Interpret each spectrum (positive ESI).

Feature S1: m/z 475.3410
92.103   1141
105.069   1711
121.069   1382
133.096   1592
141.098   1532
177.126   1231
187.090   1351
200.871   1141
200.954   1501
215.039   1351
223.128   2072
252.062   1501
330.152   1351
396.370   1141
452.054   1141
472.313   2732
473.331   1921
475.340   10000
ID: Tentative composition C29H47O5+. Much of the strong signal is not assigned to this ion. RT 446 s.

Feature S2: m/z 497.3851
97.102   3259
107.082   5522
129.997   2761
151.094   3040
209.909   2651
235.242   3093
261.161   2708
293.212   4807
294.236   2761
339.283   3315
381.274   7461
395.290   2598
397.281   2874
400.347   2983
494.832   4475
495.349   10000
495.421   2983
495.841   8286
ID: Small ions: 97.102 C7H13+. RT 447 s.

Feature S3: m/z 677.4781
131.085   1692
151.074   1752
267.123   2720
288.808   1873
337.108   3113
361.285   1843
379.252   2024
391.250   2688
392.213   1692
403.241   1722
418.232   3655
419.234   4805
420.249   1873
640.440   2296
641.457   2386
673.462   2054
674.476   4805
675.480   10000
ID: Losses from the precursor: 2 H2O to 641.457. Small ions: 131.085 C10H11+. RT 508 s.

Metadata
Organism listed for the study: Homo sapiens
MS platform: maXis
Preparation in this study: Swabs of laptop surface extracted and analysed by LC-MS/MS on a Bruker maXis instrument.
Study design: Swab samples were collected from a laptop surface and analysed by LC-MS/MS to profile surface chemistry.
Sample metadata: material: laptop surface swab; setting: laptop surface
Title: laptop v3
